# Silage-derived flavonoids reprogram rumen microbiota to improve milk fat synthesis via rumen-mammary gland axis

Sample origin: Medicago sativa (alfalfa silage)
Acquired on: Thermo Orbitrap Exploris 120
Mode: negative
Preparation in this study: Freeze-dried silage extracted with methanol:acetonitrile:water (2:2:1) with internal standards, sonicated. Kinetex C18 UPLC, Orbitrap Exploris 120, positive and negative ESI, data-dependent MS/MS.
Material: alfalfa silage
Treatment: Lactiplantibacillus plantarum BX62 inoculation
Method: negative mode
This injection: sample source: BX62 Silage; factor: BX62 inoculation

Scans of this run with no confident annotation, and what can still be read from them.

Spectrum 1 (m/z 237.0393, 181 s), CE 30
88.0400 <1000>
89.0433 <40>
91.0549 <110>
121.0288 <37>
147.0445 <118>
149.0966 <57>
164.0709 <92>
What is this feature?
Tentative composition C11H9O6-. Some main peaks are unassigned, so the spectrum may be mixed. The spectrum may be mixed.

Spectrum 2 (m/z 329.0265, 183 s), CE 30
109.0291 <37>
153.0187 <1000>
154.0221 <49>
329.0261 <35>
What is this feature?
Candidate ion formulas, none certain: C10H18O6PS2-, score 0.13.

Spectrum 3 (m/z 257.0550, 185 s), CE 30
59.0136 <54> [C2H3O2-]
88.0402 <36>
93.0342 <51> [C6H5O-]
133.0291 <120> [C8H5O2-]
135.0446 <207>
153.0910 <42>
161.0237 <1000> [C9H5O3- (C4H4N2O lost)]
162.0272 <89>
170.0291 <100>
173.0448 <107>
176.0395 <141>
179.0343 <492> [C9H7O4- (C4H2N2 lost)]
180.0377 <46>
191.0553 <407>
197.0811 <60>
Identity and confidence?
Tentative composition C13H9N2O4-. Another ion of the same compound would help confirm this. Estimated probability 0.59.

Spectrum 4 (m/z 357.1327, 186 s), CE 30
131.0457 <24>
147.0446 <15>
149.0602 <38> [C9H9O2-]
165.0548 <18>
178.0626 <34>
206.0582 <24>
219.0653 <15>
224.1289 <31>
225.1119 <15>
239.1281 <17>
242.1389 <30>
269.0814 <18>
279.0655 <59> [C17H11O4- (C3H10O2 lost)]
280.0723 <17>
282.0884 <24>
283.0974 <31> [C17H15O4- (C3H6O2 lost)]
294.0886 <97> [C18H14O4-•]
295.0960 <20> [C18H15O4- (C2H6O2 lost)]
297.0757 <147> [C17H13O5- (C3H8O lost)]
297.1133 <50>
298.0820 <83>
299.0910 <91> [C17H15O5- (C3H6O lost)]
309.1126 <58> [C19H17O4- (CH4O2 lost)]
311.0912 <57> [C18H15O5- (C2H6O lost)]
312.0990 <381> [C18H16O5-•]
313.1052 <108>
314.1136 <21>
326.1150 <88> [C19H18O5-•]
327.1235 <479>
328.1260 <61>
342.1104 <47>
357.1324 <1000> [C20H21O6- precursor]
Which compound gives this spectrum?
Composition C20H21O6-; not identified further. Estimated probability 1.00.

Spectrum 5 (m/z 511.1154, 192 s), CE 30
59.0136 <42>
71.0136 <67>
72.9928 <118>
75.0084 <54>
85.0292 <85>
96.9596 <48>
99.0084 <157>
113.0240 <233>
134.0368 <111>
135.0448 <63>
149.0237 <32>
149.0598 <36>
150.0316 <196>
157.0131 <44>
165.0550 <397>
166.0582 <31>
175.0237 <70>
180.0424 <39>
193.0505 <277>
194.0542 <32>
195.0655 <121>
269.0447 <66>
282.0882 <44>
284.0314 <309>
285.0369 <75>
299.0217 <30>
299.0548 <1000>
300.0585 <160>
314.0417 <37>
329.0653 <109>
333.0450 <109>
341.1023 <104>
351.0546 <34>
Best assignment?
Fragments with one fitting formula: 113.0240 C5H5O3-, 99.0084 C4H3O3-, 85.0292 C4H5O2-, 75.0084 C2H3O3-, 72.9928 C2HO3-, 71.0136 C3H3O2-. Candidate ion formulas, none certain: C25H23N2O8S-, score 0.17.

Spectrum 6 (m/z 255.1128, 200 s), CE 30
59.0136 <66> [C2H3O2-]
60.0169 <7>
74.0246 <21> [C2H4NO2-]
83.0136 <9> [C4H3O2-]
83.0498 <6> [C5H7O-]
87.0086 <12>
95.0498 <8> [C6H7O-]
103.0031 <10>
120.0451 <10> [C7H6NO-]
121.0288 <12> [C7H5O2-]
122.0322 <12>
122.0605 <11> [C7H8NO-]
132.0448 <7> [C8H6NO-]
134.0608 <37> [C8H8NO-]
159.0560 <21> [C9H7N2O- (C6H8O lost)]
160.0619 <8>
167.0613 <32> [C11H7N2- (C4H8O2 lost)]
171.1019 <13>
173.1176 <111>
174.1207 <9>
193.1229 <7>
197.0838 <8>
211.0512 <33> [C12H7N2O2- (C3H8 lost)]
211.1331 <36>
212.1074 <100> [C14H14NO- (HNCO lost)]
213.1106 <10>
225.0667 <8> [C13H9N2O2- (C2H6 lost)]
226.0737 <56> [C13H10N2O2-•]
228.1018 <10> [C14H14NO2- (HCN lost)]
237.0050 <7>
237.1148 <14>
237.1448 <15>
239.0818 <25> [C14H11N2O2- (CH4 lost)]
240.0894 <147> [C14H12N2O2-•]
241.0922 <14>
255.1130 <1000> [C15H15N2O2- precursor]
Best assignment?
Tentative composition C15H15N2O2-. Estimated probability 0.63.

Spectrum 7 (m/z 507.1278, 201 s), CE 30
59.0135 <21> [C2H3O2-]
85.0294 <15>
113.0241 <13>
170.1178 <13>
269.0450 <13>
278.1177 <31>
285.0389 <12>
313.0341 <80> [C16H9O7-]
314.0402 <14>
324.0262 <19>
328.0574 <122> [C17H12O7-•]
329.0623 <29>
330.0692 <17>
338.0417 <27>
339.0496 <193> [C18H11O7-]
340.0526 <25>
353.0712 <13>
369.0590 <14>
432.0484 <19>
446.0627 <174> [C24H14O9-•]
447.0695 <144> [C24H15O9- (C3H8O lost)]
448.0743 <24>
461.0860 <396> [C25H17O9- (C2H6O lost)]
462.0895 <79>
463.0968 <16>
477.0801 <116> [C25H17O10- (C2H6 lost)]
478.0841 <20>
492.1044 <386> [C26H20O10-•]
493.1073 <68>
507.1259 <1000> [C27H23O10- precursor]
What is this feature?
Tentative composition C27H23O10-. Estimated probability 0.86.

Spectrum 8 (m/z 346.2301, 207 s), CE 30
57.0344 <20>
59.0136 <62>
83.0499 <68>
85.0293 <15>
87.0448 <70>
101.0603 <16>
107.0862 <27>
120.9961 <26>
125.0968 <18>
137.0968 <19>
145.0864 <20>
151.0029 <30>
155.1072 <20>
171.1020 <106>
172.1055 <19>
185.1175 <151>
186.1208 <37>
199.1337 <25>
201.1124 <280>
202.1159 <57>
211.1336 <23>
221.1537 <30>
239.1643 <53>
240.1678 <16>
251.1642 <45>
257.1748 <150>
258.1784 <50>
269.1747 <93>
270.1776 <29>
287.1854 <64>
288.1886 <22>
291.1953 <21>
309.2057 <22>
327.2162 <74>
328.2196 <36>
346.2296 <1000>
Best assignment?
Likely formula C18H34O6 ([M-H]-, ion C18H33O6-). The selected precursor is its M+1 isotope peak. Estimated probability 0.92.

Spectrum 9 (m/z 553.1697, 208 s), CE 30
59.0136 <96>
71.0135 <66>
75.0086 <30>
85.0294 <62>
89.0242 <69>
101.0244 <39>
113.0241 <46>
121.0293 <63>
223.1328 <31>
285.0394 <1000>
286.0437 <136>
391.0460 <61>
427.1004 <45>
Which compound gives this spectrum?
Fragments with one fitting formula: 89.0242 C3H5O3-, 85.0294 C4H5O2-, 71.0135 C3H3O2-, 59.0136 C2H3O2-.

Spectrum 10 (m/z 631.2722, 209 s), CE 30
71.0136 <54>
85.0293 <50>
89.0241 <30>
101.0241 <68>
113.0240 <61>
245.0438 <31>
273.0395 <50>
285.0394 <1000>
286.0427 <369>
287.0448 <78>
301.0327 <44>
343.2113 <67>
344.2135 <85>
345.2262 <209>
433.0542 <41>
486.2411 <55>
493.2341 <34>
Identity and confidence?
Fragments with one fitting formula: 113.0240 C5H5O3-, 101.0241 C4H5O3-, 85.0293 C4H5O2-, 71.0136 C3H3O2-.

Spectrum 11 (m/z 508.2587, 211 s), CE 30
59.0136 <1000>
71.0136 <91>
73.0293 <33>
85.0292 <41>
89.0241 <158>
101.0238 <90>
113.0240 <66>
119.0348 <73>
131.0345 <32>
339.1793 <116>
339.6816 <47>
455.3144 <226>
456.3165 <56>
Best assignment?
Likely multiply charged ion. Another ion of the same compound would help confirm this. Estimated probability 0.90. The spectrum may be mixed.

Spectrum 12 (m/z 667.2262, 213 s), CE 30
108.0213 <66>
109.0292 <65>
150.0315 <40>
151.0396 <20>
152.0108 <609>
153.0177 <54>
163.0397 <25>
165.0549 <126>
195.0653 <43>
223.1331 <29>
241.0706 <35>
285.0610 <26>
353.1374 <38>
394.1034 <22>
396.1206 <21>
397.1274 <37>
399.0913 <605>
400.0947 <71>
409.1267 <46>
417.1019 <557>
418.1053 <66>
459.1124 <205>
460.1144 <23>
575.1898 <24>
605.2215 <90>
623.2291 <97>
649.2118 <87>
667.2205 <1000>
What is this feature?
Fragments with one fitting formula: 109.0292 C6H5O2-. Candidate ion formulas, none certain: C29H39N4O12S-, score 0.21.

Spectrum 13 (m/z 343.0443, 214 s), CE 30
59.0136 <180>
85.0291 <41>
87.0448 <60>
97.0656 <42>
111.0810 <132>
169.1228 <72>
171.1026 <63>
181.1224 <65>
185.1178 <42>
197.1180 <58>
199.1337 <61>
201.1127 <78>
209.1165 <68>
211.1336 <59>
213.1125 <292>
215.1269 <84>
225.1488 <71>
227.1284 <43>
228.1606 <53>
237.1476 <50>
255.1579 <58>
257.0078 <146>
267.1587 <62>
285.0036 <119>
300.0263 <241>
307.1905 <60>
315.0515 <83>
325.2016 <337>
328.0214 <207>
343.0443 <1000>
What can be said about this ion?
Composition C17H11O8-; not identified further. The spectrum may be mixed.

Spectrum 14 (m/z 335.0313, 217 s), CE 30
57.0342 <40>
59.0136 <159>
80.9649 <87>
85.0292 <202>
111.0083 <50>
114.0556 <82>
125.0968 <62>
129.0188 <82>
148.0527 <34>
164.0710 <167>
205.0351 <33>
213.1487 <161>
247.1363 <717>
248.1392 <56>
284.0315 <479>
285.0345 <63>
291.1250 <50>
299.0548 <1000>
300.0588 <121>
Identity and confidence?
Likely formula C16H12O6 ([M+Cl]-, ion C16H12ClO6-).

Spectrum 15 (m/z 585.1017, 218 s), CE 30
74.0246 <106>
113.0240 <75> [C5H5O3-]
116.0352 <170>
128.0357 <70>
152.0112 <80>
189.2097 <61>
203.0811 <67>
245.0922 <338>
269.0438 <180> [C15H9O5-]
285.0399 <1000> [C15H9O6-]
286.0440 <114>
315.0503 <173> [C16H11O7-]
343.0804 <140>
424.1642 <68>
426.1681 <69>
555.2134 <131>
567.2106 <127>
Annotation?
Tentative composition C31H21O12-. Another ion of the same compound would help confirm this. Estimated probability 0.76.
